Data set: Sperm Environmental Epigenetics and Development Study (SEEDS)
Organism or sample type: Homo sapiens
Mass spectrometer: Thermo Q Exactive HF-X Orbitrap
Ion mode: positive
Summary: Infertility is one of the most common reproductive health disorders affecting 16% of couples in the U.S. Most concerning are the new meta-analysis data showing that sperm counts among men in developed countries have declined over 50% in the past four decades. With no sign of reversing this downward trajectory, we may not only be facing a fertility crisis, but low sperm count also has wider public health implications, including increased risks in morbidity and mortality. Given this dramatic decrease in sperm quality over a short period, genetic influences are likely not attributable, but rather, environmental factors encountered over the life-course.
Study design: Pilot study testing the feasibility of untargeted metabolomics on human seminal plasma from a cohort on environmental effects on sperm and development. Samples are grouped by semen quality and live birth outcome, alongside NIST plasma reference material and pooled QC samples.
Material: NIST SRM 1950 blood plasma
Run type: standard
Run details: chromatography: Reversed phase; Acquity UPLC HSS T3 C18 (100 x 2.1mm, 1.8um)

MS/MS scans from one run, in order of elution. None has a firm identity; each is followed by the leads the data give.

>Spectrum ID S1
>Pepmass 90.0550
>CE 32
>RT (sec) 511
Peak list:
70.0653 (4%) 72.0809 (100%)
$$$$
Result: Tentative composition C3H8NO2+. Much of the strong signal is not assigned to this ion. The spectrum may be mixed.

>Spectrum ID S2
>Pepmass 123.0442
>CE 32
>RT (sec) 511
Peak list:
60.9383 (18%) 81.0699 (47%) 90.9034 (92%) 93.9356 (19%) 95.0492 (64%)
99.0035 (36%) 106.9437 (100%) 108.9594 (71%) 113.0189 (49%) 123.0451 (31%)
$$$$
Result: Tentative composition C7H7O2+. Possibly formed in the source. Much of the strong signal is not assigned to this ion. The spectrum may be mixed.

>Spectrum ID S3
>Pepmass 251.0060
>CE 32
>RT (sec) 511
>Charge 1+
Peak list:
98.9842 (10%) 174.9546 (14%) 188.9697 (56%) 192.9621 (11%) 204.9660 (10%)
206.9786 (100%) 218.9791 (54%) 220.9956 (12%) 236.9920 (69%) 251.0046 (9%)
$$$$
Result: Reads as inorganic or metal-containing ion. The spectrum may be mixed.

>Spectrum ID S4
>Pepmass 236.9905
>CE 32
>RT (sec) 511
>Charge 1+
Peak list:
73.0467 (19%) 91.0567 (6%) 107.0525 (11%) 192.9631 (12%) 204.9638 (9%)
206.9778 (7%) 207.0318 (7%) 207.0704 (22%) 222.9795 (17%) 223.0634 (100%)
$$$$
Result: Reads as siloxane background ion. The spectrum may be mixed.

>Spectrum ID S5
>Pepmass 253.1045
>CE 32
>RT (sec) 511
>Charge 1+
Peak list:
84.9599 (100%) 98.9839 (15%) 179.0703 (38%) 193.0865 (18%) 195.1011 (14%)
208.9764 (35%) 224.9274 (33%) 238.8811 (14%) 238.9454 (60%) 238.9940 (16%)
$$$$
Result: Reads as inorganic or metal-containing ion. The spectrum may be mixed.

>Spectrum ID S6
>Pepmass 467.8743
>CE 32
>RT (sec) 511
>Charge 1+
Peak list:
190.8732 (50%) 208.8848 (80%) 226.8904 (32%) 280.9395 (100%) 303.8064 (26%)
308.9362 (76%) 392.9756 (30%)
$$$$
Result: Reads as inorganic or metal-containing ion.

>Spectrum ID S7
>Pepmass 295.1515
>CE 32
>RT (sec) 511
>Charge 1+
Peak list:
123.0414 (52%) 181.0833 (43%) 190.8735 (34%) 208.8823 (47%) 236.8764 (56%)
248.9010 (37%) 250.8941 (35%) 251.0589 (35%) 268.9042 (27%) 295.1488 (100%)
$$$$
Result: Reads as inorganic or metal-containing ion. The spectrum may be mixed.

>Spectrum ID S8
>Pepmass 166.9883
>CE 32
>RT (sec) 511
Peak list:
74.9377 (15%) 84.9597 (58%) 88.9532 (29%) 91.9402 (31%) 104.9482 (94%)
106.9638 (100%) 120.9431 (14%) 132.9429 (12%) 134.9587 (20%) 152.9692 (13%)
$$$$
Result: Reads as inorganic or metal-containing ion. The spectrum may be mixed.

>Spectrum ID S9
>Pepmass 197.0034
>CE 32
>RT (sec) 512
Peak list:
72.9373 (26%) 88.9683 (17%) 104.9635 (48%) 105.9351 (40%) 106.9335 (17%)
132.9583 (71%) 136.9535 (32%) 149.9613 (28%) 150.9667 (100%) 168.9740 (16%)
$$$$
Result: Reads as inorganic or metal-containing ion. The spectrum may be mixed.

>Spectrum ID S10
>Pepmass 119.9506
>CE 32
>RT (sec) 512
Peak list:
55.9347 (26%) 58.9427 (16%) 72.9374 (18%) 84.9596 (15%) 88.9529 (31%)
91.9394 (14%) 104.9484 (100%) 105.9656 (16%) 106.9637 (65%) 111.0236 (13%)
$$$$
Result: Reads as inorganic or metal-containing ion. The spectrum may be mixed.

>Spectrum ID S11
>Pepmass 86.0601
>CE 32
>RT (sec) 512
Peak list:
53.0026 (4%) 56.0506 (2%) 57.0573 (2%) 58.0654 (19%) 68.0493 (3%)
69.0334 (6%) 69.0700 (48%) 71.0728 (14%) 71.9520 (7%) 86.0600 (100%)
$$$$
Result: The ion is C4H8NO+. Possibly formed in the source. The spectrum may be mixed.

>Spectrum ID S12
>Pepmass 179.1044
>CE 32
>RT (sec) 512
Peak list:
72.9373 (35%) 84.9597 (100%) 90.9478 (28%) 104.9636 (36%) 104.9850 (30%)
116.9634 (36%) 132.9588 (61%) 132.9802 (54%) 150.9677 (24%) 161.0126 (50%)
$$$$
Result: Unassigned. The spectrum may be mixed.

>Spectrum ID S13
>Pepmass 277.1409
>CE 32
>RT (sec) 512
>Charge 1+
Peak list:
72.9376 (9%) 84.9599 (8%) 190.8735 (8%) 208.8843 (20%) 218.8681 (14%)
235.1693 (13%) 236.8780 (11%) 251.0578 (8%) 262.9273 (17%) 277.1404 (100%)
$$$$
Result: Reads as inorganic or metal-containing ion.

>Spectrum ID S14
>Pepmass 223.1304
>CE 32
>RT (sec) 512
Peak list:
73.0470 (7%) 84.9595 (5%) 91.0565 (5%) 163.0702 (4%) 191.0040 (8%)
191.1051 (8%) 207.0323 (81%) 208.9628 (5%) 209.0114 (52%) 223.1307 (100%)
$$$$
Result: Reads as siloxane background ion. The spectrum may be mixed.

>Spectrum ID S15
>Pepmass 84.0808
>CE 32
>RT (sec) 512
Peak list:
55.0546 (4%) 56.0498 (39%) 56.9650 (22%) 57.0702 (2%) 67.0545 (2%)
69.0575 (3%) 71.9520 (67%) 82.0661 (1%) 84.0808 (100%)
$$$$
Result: The ion is C5H10N+. The spectrum may be mixed.

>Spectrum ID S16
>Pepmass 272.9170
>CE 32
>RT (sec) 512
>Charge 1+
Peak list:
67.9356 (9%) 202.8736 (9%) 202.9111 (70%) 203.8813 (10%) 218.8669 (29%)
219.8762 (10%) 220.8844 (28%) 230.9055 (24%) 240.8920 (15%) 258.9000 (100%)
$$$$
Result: Reads as inorganic or metal-containing ion.

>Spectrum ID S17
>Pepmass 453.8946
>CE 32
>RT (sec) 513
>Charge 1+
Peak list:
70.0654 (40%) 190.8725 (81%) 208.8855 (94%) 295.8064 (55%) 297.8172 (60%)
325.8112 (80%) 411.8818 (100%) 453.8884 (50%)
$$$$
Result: Reads as inorganic or metal-containing ion.

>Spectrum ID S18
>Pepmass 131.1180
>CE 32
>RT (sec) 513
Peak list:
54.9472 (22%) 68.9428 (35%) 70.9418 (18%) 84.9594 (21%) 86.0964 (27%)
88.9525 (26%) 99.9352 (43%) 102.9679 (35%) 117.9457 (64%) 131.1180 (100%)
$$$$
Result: Reads as inorganic or metal-containing ion. The spectrum may be mixed.

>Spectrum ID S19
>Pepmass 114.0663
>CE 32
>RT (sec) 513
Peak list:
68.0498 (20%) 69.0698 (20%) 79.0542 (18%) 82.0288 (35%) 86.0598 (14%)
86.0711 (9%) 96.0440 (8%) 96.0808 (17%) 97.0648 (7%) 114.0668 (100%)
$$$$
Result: The ion is C4H8N3O+. The spectrum may be mixed.

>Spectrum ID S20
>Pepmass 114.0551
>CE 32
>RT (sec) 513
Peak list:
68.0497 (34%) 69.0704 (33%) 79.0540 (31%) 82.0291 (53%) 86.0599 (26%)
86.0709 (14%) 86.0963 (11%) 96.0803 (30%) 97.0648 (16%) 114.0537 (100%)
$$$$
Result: Ion C5H8NO2+, likely [M+H]+ of C5H7NO2; structure open. The spectrum may be mixed.

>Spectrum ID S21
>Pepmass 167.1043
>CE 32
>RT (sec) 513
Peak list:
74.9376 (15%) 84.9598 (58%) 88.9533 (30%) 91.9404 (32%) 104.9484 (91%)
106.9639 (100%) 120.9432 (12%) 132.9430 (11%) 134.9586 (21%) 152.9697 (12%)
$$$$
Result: Reads as inorganic or metal-containing ion. The spectrum may be mixed.

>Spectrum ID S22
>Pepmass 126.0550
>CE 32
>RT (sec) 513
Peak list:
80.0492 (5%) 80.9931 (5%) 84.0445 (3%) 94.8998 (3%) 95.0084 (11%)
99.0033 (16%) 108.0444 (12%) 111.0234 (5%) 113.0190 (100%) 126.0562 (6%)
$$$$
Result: Tentative composition C6H8NO2+. Much of the strong signal is not assigned to this ion. The spectrum may be mixed.

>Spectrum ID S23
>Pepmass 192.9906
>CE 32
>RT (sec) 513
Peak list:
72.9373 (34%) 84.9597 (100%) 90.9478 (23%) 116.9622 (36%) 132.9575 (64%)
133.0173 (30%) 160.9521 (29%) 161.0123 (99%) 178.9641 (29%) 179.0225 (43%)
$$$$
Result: Reads as inorganic or metal-containing ion. The spectrum may be mixed.

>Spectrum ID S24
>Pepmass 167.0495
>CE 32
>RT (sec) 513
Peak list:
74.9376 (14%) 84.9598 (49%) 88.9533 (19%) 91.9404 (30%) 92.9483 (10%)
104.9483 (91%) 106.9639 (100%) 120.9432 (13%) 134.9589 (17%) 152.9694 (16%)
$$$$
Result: Reads as inorganic or metal-containing ion. The spectrum may be mixed.

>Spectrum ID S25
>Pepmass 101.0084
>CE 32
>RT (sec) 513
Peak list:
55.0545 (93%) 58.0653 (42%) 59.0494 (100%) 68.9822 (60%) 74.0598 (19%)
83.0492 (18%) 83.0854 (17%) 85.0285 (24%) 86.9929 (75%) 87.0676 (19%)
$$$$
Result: Mass differences fit CH4O to 68.9822. The spectrum may be mixed.

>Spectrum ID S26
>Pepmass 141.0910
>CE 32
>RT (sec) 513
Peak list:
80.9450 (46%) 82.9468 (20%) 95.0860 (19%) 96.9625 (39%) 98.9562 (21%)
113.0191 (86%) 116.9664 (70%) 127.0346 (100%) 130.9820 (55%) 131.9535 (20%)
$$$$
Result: Tentative composition C8H13O2+. Possibly formed in the source. Much of the strong signal is not assigned to this ion. The spectrum may be mixed.

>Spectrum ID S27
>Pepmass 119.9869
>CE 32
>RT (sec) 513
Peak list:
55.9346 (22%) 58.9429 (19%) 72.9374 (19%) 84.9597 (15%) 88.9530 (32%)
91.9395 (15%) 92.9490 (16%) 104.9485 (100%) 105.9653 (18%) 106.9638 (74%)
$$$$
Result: Reads as inorganic or metal-containing ion. The spectrum may be mixed.

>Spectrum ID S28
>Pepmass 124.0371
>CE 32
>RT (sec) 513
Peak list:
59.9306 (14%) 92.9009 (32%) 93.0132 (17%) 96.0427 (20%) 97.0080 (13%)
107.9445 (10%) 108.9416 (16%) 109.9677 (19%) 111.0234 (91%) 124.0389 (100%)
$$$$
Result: Unknown. The spectrum may be mixed.

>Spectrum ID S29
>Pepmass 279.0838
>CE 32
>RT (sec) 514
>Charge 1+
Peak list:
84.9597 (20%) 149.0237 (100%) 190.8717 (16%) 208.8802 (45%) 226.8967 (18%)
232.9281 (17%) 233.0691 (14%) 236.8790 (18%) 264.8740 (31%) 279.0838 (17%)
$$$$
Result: Tentative composition C12H16NaO6+. This spectrum alone may not be enough to confirm it. Much of the strong signal is not assigned to this ion. The spectrum may be mixed.

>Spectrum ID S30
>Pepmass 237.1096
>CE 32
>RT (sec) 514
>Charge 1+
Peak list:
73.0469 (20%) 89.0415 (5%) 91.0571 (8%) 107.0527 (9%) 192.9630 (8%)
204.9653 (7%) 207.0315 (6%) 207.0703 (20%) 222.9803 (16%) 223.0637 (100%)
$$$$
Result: Reads as siloxane background ion. The spectrum may be mixed.

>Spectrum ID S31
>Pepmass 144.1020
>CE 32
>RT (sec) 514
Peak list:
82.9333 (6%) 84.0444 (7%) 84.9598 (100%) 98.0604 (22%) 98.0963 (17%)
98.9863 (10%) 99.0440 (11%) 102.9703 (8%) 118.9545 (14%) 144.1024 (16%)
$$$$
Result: The ion is C7H14NO2+. Much of the strong signal is not assigned to this ion. The spectrum may be mixed.

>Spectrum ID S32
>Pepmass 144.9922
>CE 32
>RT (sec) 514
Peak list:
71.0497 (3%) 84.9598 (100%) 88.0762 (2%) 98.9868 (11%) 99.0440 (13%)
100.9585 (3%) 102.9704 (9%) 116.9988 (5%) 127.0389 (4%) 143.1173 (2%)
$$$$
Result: Reads as inorganic or metal-containing ion. A better scan would help confirm this. The spectrum may be mixed.

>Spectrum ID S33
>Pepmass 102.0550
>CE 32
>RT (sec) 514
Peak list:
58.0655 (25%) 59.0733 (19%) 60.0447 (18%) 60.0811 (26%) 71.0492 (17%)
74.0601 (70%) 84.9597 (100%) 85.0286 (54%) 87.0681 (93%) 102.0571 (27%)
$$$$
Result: Ion C4H8NO2+, likely [M+H]+ of C4H7NO2; structure open. The spectrum may be mixed.

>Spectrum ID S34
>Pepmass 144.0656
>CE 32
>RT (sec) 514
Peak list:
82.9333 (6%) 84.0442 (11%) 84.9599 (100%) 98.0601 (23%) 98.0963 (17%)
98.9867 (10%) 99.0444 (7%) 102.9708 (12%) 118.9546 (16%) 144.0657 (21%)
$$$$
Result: Tentative composition C6H10NO3+. This spectrum alone may not be enough to confirm it. Much of the strong signal is not assigned to this ion. The spectrum may be mixed.
